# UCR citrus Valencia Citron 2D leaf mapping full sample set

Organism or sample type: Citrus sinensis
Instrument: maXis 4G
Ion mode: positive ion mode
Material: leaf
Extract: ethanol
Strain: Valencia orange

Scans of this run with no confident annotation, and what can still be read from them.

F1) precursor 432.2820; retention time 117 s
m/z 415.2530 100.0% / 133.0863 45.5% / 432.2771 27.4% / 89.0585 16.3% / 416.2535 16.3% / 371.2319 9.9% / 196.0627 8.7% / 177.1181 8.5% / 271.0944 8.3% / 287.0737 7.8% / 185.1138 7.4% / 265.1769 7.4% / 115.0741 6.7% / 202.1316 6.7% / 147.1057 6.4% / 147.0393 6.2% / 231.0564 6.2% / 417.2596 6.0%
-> Tentative composition C18H42NO10+. This spectrum alone may not be enough to confirm it.
Candidates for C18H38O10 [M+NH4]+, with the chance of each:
- Nonaethylene glycol, OCCOCCOCCOCCOCCOCCOCCOCCOCCO: 0.41
- other: 0.59
Annotated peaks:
- m/z 89.0585 C4H9O2+
- m/z 115.0741 C6H11O2+
- m/z 133.0863 C6H13O3+
- m/z 415.2530 C18H39O10+ (NH3 lost)
- m/z 432.2771 C18H42NO10+ precursor

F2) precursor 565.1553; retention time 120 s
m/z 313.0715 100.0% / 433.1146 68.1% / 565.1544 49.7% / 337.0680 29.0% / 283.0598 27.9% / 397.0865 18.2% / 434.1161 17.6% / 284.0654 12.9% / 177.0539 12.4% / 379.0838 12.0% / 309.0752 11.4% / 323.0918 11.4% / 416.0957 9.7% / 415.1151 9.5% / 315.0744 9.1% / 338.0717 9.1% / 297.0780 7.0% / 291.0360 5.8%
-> Tentatively O=c1cc(-c2ccc(O)cc2)oc2c(C3OC(CO)C(O)C(O)C3OC3OC(CO)C(O)C3O)c(O)cc(O)c12 or a related isomer (C26H28O14, [M+H]+).
Candidates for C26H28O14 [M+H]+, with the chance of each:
- Isovitexin 2''-O-arabinoside, O=c1cc(-c2ccc(O)cc2)oc2cc(O)c(C3OC(CO)C(O)C(O)C3OC3OCC(O)C(O)C3O)c(O)c12: 0.10
- O=c1cc(-c2ccc(O)cc2)oc2c(C3OC(CO)C(O)C(O)C3OC3OCC(O)C(O)C3O)c(O)cc(O)c12: 0.06
- O=c1cc(-c2ccc(O)cc2)oc2c(C3OC(CO)C(O)C(O)C3OC3OC(CO)C(O)C3O)c(O)cc(O)c12: 0.04
- other: 0.80
Annotated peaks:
- m/z 177.0539 C10H9O3+
- m/z 283.0598 C16H11O5+
- m/z 291.0360 C10H11O10+
- m/z 309.0752 C18H13O5+
- m/z 313.0715 C17H13O6+
- m/z 323.0918 C19H15O5+
- m/z 337.0680 C19H13O6+
- m/z 379.0838 C14H19O12+
- m/z 415.1151 C25H19O6+
- m/z 433.1146 C21H21O10+
- m/z 565.1544 C26H29O14+ precursor

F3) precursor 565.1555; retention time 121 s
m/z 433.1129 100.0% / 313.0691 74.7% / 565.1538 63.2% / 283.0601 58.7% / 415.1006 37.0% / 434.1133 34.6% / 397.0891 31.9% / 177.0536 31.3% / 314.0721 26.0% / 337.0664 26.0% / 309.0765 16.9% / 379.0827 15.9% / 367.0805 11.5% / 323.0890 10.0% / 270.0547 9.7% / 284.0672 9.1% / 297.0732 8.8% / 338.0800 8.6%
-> Tentatively O=c1cc(-c2ccc(O)cc2)oc2c(C3OC(CO)C(O)C(O)C3OC3OC(CO)C(O)C3O)c(O)cc(O)c12 or a related isomer (C26H28O14, [M+H]+). Likely class: Flavonoids.
Candidates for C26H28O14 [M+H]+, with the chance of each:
- Isovitexin 2''-O-arabinoside, O=c1cc(-c2ccc(O)cc2)oc2cc(O)c(C3OC(CO)C(O)C(O)C3OC3OCC(O)C(O)C3O)c(O)c12: 0.10
- O=c1cc(-c2ccc(O)cc2)oc2c(C3OC(CO)C(O)C(O)C3OC3OCC(O)C(O)C3O)c(O)cc(O)c12: 0.06
- O=c1cc(-c2ccc(O)cc2)oc2c(C3OC(CO)C(O)C(O)C3OC3OC(CO)C(O)C3O)c(O)cc(O)c12: 0.04
- other: 0.80
Annotated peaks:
- m/z 177.0536 C10H9O3+
- m/z 283.0601 C16H11O5+
- m/z 297.0732 C17H13O5+
- m/z 309.0765 C18H13O5+
- m/z 313.0691 C17H13O6+
- m/z 323.0890 C19H15O5+
- m/z 367.0805 C20H15O7+
- m/z 379.0827 C14H19O12+
- m/z 397.0891 C21H17O8+
- m/z 415.1006 C21H19O9+
- m/z 433.1129 C21H21O10+
- m/z 565.1538 C26H29O14+ precursor

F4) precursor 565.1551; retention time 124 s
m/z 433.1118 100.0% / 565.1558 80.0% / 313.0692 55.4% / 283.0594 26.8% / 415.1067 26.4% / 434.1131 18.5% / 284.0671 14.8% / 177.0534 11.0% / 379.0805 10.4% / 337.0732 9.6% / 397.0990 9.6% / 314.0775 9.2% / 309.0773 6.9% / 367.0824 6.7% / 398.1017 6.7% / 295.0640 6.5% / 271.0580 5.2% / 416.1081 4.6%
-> Tentatively O=c1cc(-c2ccc(O)cc2)oc2c(C3OC(CO)C(O)C(O)C3OC3OC(CO)C(O)C3O)c(O)cc(O)c12 or a related isomer (C26H28O14, [M+H]+). Likely class: Flavonoids.
Candidates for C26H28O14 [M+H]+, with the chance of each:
- Isovitexin 2''-O-arabinoside, O=c1cc(-c2ccc(O)cc2)oc2cc(O)c(C3OC(CO)C(O)C(O)C3OC3OCC(O)C(O)C3O)c(O)c12: 0.10
- O=c1cc(-c2ccc(O)cc2)oc2c(C3OC(CO)C(O)C(O)C3OC3OCC(O)C(O)C3O)c(O)cc(O)c12: 0.06
- O=c1cc(-c2ccc(O)cc2)oc2c(C3OC(CO)C(O)C(O)C3OC3OC(CO)C(O)C3O)c(O)cc(O)c12: 0.04
- other: 0.80
Annotated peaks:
- m/z 177.0534 C10H9O3+
- m/z 271.0580 C15H11O5+
- m/z 283.0594 C16H11O5+
- m/z 295.0640 C10H15O10+
- m/z 309.0773 C18H13O5+
- m/z 313.0692 C17H13O6+
- m/z 337.0732 C12H17O11+
- m/z 367.0824 C20H15O7+
- m/z 397.0990 C14H21O13+
- m/z 415.1067 C14H23O14+
- m/z 433.1118 C21H21O10+
- m/z 565.1558 C26H29O14+ precursor

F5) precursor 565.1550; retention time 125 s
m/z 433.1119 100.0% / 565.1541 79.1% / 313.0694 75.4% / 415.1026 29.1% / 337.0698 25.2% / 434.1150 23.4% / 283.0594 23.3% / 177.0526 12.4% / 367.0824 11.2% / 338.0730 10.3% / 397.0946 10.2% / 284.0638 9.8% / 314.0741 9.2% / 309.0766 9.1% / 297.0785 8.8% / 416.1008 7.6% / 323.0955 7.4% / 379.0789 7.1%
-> Tentatively O=c1cc(-c2ccc(O)cc2)oc2c(C3OC(CO)C(O)C(O)C3OC3OC(CO)C(O)C3O)c(O)cc(O)c12 or a related isomer (C26H28O14, [M+H]+). Likely class: Flavonoids.
Candidates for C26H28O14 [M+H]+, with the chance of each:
- Isovitexin 2''-O-arabinoside, O=c1cc(-c2ccc(O)cc2)oc2cc(O)c(C3OC(CO)C(O)C(O)C3OC3OCC(O)C(O)C3O)c(O)c12: 0.10
- O=c1cc(-c2ccc(O)cc2)oc2c(C3OC(CO)C(O)C(O)C3OC3OCC(O)C(O)C3O)c(O)cc(O)c12: 0.06
- O=c1cc(-c2ccc(O)cc2)oc2c(C3OC(CO)C(O)C(O)C3OC3OC(CO)C(O)C3O)c(O)cc(O)c12: 0.04
- other: 0.80
Annotated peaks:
- m/z 177.0526 C10H9O3+
- m/z 283.0594 C16H11O5+
- m/z 297.0785 C10H17O10+
- m/z 309.0766 C18H13O5+
- m/z 313.0694 C17H13O6+
- m/z 323.0955 C12H19O10+
- m/z 337.0698 C19H13O6+
- m/z 367.0824 C20H15O7+
- m/z 397.0946 C14H21O13+
- m/z 415.1026 C21H19O9+
- m/z 433.1119 C21H21O10+
- m/z 565.1541 C26H29O14+ precursor

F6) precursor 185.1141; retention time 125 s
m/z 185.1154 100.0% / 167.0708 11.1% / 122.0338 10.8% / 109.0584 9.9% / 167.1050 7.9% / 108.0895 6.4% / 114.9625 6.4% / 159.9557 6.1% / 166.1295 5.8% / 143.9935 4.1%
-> Tentative composition C8H18NaO3+. This ion alone may not settle the call.

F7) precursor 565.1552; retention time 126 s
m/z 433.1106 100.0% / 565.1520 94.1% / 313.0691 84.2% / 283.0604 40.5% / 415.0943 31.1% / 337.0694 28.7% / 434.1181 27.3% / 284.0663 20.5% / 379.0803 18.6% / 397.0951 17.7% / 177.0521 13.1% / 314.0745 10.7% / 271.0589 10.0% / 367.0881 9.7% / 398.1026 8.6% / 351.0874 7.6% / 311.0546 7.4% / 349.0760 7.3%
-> Tentatively O=c1cc(-c2ccc(O)cc2)oc2c(C3OC(CO)C(O)C(O)C3OC3OC(CO)C(O)C3O)c(O)cc(O)c12 or a related isomer (C26H28O14, [M+H]+).
Candidates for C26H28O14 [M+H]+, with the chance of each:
- Isovitexin 2''-O-arabinoside, O=c1cc(-c2ccc(O)cc2)oc2cc(O)c(C3OC(CO)C(O)C(O)C3OC3OCC(O)C(O)C3O)c(O)c12: 0.10
- O=c1cc(-c2ccc(O)cc2)oc2c(C3OC(CO)C(O)C(O)C3OC3OCC(O)C(O)C3O)c(O)cc(O)c12: 0.06
- O=c1cc(-c2ccc(O)cc2)oc2c(C3OC(CO)C(O)C(O)C3OC3OC(CO)C(O)C3O)c(O)cc(O)c12: 0.04
- other: 0.80
Annotated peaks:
- m/z 271.0589 C15H11O5+
- m/z 283.0604 C16H11O5+
- m/z 311.0546 C17H11O6+
- m/z 313.0691 C17H13O6+
- m/z 337.0694 C19H13O6+
- m/z 349.0760 C13H17O11+
- m/z 351.0874 C20H15O6+
- m/z 367.0881 C13H19O12+
- m/z 397.0951 C14H21O13+
- m/z 433.1106 C21H21O10+
- m/z 565.1520 C26H29O14+ precursor

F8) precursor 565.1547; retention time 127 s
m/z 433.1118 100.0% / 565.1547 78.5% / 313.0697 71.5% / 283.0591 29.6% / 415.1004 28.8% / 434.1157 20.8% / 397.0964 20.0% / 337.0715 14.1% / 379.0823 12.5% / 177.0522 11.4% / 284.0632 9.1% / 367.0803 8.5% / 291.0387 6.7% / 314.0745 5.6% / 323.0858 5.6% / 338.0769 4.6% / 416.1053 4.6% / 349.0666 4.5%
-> Tentatively O=c1cc(-c2ccc(O)cc2)oc2c(C3OC(CO)C(O)C(O)C3OC3OC(CO)C(O)C3O)c(O)cc(O)c12 or a related isomer (C26H28O14, [M+H]+). Likely class: Flavonoids.
Candidates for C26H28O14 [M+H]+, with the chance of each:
- Isovitexin 2''-O-arabinoside, O=c1cc(-c2ccc(O)cc2)oc2cc(O)c(C3OC(CO)C(O)C(O)C3OC3OCC(O)C(O)C3O)c(O)c12: 0.10
- O=c1cc(-c2ccc(O)cc2)oc2c(C3OC(CO)C(O)C(O)C3OC3OCC(O)C(O)C3O)c(O)cc(O)c12: 0.06
- O=c1cc(-c2ccc(O)cc2)oc2c(C3OC(CO)C(O)C(O)C3OC3OC(CO)C(O)C3O)c(O)cc(O)c12: 0.04
- other: 0.80
Annotated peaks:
- m/z 283.0591 C16H11O5+
- m/z 313.0697 C17H13O6+
- m/z 337.0715 C19H13O6+
- m/z 367.0803 C20H15O7+
- m/z 397.0964 C14H21O13+
- m/z 415.1004 C21H19O9+
- m/z 433.1118 C21H21O10+
- m/z 565.1547 C26H29O14+ precursor

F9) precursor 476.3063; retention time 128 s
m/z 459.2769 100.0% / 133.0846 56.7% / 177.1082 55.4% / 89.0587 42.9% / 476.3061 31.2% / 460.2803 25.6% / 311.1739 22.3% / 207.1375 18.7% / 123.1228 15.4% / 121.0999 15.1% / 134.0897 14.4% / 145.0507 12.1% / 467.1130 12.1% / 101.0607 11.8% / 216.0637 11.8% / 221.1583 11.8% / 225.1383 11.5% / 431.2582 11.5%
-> [M+NH4]+ of C20H42O11, probably decaethylene glycol, OCCOCCOCCOCCOCCOCCOCCOCCOCCOCCO. Likely class: Organooxygen compounds.
Candidates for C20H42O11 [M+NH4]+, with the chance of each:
- decaethylene glycol, OCCOCCOCCOCCOCCOCCOCCOCCOCCOCCO: 0.83
- COC(COCCOCCOCCOCCOCCOCCOCCOCCO)OC: 0.04
- other: 0.13
Annotated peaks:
- m/z 89.0587 C4H9O2+
- m/z 101.0607 C5H9O2+
- m/z 121.0999 C9H13+
- m/z 133.0846 C6H13O3+
- m/z 207.1375 C13H19O2+
- m/z 459.2769 C20H43O11+ (NH3 lost)
- m/z 476.3061 C20H46NO11+ precursor

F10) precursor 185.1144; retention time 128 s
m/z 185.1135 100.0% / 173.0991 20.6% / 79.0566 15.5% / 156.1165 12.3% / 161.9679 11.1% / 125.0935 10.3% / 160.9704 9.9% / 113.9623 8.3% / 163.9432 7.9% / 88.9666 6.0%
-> Tentative composition C8H18NaO3+. This ion alone may not settle the call.

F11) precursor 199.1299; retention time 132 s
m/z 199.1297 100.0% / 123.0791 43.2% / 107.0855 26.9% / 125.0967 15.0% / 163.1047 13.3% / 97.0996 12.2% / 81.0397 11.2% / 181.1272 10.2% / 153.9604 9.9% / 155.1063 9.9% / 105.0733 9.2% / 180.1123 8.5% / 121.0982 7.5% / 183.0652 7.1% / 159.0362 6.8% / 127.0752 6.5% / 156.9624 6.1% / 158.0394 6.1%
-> By mass alone: 97.0996 C7H13+. No confident formula. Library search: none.

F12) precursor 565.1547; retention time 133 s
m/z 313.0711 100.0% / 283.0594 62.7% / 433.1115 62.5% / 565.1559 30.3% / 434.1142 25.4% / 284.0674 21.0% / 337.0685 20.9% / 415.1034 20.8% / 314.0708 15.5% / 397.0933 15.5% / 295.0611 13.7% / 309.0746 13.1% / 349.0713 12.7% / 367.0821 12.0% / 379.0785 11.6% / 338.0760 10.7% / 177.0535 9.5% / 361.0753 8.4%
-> Tentatively O=c1cc(-c2ccc(O)cc2)oc2c(C3OC(CO)C(O)C(O)C3OC3OC(CO)C(O)C3O)c(O)cc(O)c12 or a related isomer (C26H28O14, [M+H]+). Likely class: Flavonoids.
Candidates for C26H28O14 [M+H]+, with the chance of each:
- Isovitexin 2''-O-arabinoside, O=c1cc(-c2ccc(O)cc2)oc2cc(O)c(C3OC(CO)C(O)C(O)C3OC3OCC(O)C(O)C3O)c(O)c12: 0.10
- O=c1cc(-c2ccc(O)cc2)oc2c(C3OC(CO)C(O)C(O)C3OC3OCC(O)C(O)C3O)c(O)cc(O)c12: 0.06
- O=c1cc(-c2ccc(O)cc2)oc2c(C3OC(CO)C(O)C(O)C3OC3OC(CO)C(O)C3O)c(O)cc(O)c12: 0.04
- other: 0.80
Annotated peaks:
- m/z 177.0535 C10H9O3+
- m/z 283.0594 C16H11O5+
- m/z 295.0611 C17H11O5+
- m/z 309.0746 C18H13O5+
- m/z 313.0711 C17H13O6+
- m/z 337.0685 C19H13O6+
- m/z 361.0753 C14H17O11+
- m/z 367.0821 C20H15O7+
- m/z 415.1034 C21H19O9+
- m/z 433.1115 C21H21O10+
- m/z 565.1559 C26H29O14+ precursor

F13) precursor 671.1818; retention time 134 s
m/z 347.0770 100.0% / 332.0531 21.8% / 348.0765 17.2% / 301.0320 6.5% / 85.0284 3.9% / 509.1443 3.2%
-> C29H35O18+; most likely C29H34O18 as [M+H]+. No structure assigned. Likely class: Flavonoids.
Candidates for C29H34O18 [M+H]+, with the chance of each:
- COc1cc(-c2oc3cc(O)c(OC)c(O)c3c(=O)c2OC2OC(COC3OC(CO)C(O)C(O)C3O)C(O)C(O)C2O)ccc1O: 0.08
- Limocitrin 3-O-sophoroside, COc1cc(-c2oc3c(OC)c(O)cc(O)c3c(=O)c2OC2OC(CO)C(O)C(O)C2OC2OC(CO)C(O)C(O)C2O)ccc1O: 0.03
- COc1cc(-c2oc3c(OC)c(O)cc(O)c3c(=O)c2OC2OC(COC3OC(CO)C(O)C(O)C3O)C(O)C(O)C2O)ccc1O (in silico): 0.03
- other: 0.86
Annotated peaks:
- m/z 301.0320 C15H9O7+
- m/z 347.0770 C17H15O8+

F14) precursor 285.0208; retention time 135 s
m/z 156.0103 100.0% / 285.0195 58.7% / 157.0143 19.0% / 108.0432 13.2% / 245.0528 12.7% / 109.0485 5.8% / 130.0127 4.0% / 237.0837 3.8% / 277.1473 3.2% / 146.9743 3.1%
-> Tentatively Sulfaclozine, Nc1ccc(S(=O)(=O)Nc2cncc(Cl)n2)cc1 (C10H9ClN4O2S, [M+H]+). Likely class: Benzene and substituted derivatives. This scan alone may not settle the call.
Candidates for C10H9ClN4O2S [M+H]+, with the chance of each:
- Sulfaclozine, Nc1ccc(S(=O)(=O)Nc2cncc(Cl)n2)cc1: 0.52
- Sulfachloropyridazine, Nc1ccc(S(=O)(=O)Nc2ccc(Cl)nn2)cc1: 0.33
- other: 0.15
Annotated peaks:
- m/z 108.0432 C6H6NO+
- m/z 156.0103 C6H6NO2S+
- m/z 285.0195 C10H10ClN4O2S+ precursor

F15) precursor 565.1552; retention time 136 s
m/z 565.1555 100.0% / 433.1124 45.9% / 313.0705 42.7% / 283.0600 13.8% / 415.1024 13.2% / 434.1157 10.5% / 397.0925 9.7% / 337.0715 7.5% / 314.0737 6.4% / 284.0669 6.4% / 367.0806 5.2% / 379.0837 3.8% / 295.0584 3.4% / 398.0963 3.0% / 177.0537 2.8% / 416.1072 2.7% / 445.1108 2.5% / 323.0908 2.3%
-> Tentatively O=c1cc(-c2ccc(O)cc2)oc2c(C3OC(CO)C(O)C(O)C3OC3OC(CO)C(O)C3O)c(O)cc(O)c12 or a related isomer (C26H28O14, [M+H]+). Likely class: Flavonoids.
Candidates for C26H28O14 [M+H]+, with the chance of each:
- Isovitexin 2''-O-arabinoside, O=c1cc(-c2ccc(O)cc2)oc2cc(O)c(C3OC(CO)C(O)C(O)C3OC3OCC(O)C(O)C3O)c(O)c12: 0.10
- O=c1cc(-c2ccc(O)cc2)oc2c(C3OC(CO)C(O)C(O)C3OC3OCC(O)C(O)C3O)c(O)cc(O)c12: 0.06
- O=c1cc(-c2ccc(O)cc2)oc2c(C3OC(CO)C(O)C(O)C3OC3OC(CO)C(O)C3O)c(O)cc(O)c12: 0.04
- other: 0.80
Annotated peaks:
- m/z 177.0537 C10H9O3+
- m/z 283.0600 C16H11O5+
- m/z 295.0584 C17H11O5+
- m/z 313.0705 C17H13O6+
- m/z 323.0908 C19H15O5+
- m/z 337.0715 C19H13O6+
- m/z 367.0806 C20H15O7+
- m/z 379.0837 C14H19O12+
- m/z 397.0925 C21H17O8+
- m/z 415.1024 C21H19O9+
- m/z 433.1124 C21H21O10+
- m/z 445.1108 C22H21O10+
- m/z 565.1555 C26H29O14+ precursor

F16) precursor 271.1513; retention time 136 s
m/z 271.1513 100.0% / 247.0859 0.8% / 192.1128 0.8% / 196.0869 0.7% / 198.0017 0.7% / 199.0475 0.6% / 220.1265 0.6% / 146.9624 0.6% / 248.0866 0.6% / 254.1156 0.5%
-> Tentative composition C12H24NaO5+. This ion alone may not settle the call.

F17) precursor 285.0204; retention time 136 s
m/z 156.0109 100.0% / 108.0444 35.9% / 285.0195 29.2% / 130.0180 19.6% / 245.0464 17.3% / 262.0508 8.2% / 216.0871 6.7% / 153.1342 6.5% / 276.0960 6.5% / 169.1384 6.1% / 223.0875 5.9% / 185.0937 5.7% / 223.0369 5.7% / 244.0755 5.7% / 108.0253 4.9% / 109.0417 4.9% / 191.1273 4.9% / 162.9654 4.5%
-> Tentatively Sulfachloropyridazine, Nc1ccc(S(=O)(=O)Nc2ccc(Cl)nn2)cc1 (C10H9ClN4O2S, [M+H]+). Likely class: Benzene and substituted derivatives.
Candidates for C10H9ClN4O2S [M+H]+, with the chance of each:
- Sulfachloropyridazine, Nc1ccc(S(=O)(=O)Nc2ccc(Cl)nn2)cc1: 0.58
- Sulfaclozine, Nc1ccc(S(=O)(=O)Nc2cncc(Cl)n2)cc1: 0.36
- other: 0.06
Annotated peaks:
- m/z 108.0444 C6H6NO+
- m/z 156.0109 C6H6NO2S+
- m/z 223.0369 C9H8ClN4O+ (CH2OS lost)
- m/z 285.0195 C10H10ClN4O2S+ precursor

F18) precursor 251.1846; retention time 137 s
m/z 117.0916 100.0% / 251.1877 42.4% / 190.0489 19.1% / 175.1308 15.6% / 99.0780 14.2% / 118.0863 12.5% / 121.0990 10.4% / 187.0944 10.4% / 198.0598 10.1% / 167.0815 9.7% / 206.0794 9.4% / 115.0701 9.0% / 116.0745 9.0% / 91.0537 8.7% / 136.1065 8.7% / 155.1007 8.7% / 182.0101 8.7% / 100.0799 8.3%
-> Tentative composition C12H27O5+.
Annotated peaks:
- m/z 91.0537 C7H7+
- m/z 117.0916 C6H13O2+

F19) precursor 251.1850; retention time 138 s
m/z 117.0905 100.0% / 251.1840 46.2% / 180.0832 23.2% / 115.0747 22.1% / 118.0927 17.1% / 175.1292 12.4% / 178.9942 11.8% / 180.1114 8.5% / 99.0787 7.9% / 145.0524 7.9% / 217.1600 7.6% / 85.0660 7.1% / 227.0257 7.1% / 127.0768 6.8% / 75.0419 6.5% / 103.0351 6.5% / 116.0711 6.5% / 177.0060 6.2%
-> C12H27O5+; most likely C12H26O5 as [M+H]+. No structure assigned. This scan alone may not settle the call.
Annotated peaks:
- m/z 115.0747 C6H11O2+
- m/z 117.0905 C6H13O2+
- m/z 251.1840 C12H27O5+ precursor

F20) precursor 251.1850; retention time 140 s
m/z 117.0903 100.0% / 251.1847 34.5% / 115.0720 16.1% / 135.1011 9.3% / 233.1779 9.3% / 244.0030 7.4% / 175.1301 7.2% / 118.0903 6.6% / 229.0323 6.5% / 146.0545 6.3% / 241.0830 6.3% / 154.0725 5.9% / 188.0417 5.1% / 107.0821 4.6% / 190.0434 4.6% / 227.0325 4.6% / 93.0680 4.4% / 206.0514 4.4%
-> C12H27O5+; most likely C12H26O5 as [M+H]+. No structure assigned. This scan alone may not settle the call.
Annotated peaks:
- m/z 117.0903 C6H13O2+
- m/z 135.1011 C6H15O3+
- m/z 251.1847 C12H27O5+ precursor

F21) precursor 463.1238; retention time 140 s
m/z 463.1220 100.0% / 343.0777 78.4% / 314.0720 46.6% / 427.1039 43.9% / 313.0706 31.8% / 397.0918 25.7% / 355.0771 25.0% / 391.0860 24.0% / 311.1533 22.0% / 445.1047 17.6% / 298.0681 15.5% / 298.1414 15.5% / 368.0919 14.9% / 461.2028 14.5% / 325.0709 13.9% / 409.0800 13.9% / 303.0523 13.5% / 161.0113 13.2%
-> Ion formula C22H23O11+; adduct and structure open.

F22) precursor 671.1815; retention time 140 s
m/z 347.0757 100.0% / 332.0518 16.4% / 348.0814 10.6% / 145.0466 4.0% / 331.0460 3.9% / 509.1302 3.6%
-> C29H35O18+; most likely C29H34O18 as [M+H]+. No structure assigned. Likely class: Flavonoids.
Candidates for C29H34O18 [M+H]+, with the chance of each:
- COc1cc(-c2oc3cc(O)c(OC)c(O)c3c(=O)c2OC2OC(COC3OC(CO)C(O)C(O)C3O)C(O)C(O)C2O)ccc1O: 0.08
- Limocitrin 3-O-sophoroside, COc1cc(-c2oc3c(OC)c(O)cc(O)c3c(=O)c2OC2OC(CO)C(O)C(O)C2OC2OC(CO)C(O)C(O)C2O)ccc1O: 0.03
- COc1cc(-c2oc3c(OC)c(O)cc(O)c3c(=O)c2OC2OC(COC3OC(CO)C(O)C(O)C3O)C(O)C(O)C2O)ccc1O (in silico): 0.03
- other: 0.86
Annotated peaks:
- m/z 347.0757 C17H15O8+

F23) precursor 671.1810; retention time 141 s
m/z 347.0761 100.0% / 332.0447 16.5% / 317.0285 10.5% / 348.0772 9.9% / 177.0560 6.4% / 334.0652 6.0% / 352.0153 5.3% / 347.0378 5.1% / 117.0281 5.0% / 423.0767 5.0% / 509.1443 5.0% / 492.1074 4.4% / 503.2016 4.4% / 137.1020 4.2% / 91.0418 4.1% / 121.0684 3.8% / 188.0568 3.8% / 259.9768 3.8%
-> Tentatively COc1cc2oc(-c3ccc(O)c(O)c3)c(OC3OC(CO)C(OC4OC(CO)C(O)C(O)C4O)C(O)C3O)c(=O)c2c(O)c1OC or a related isomer (C29H34O18, [M+H]+).
Annotated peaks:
- m/z 317.0285 C15H9O8+
- m/z 347.0378 C16H11O9+
- m/z 347.0761 C17H15O8+
- m/z 423.0767 C15H19O14+

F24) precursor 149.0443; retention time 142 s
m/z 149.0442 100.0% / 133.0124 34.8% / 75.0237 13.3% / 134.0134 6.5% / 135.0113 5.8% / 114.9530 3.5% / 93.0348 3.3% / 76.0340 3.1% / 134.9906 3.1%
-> Tentative composition C5H9O5+. This scan alone may not settle the call.
Annotated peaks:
- m/z 133.0124 C4H5O5+ (CH4 lost)
- m/z 149.0442 C5H9O5+ precursor

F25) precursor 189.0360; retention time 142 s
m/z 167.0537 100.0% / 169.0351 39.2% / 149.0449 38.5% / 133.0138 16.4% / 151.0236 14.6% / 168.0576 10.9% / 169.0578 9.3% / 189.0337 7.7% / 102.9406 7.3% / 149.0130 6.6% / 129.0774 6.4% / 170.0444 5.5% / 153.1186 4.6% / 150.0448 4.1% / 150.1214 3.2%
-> Likely siloxane background ion.
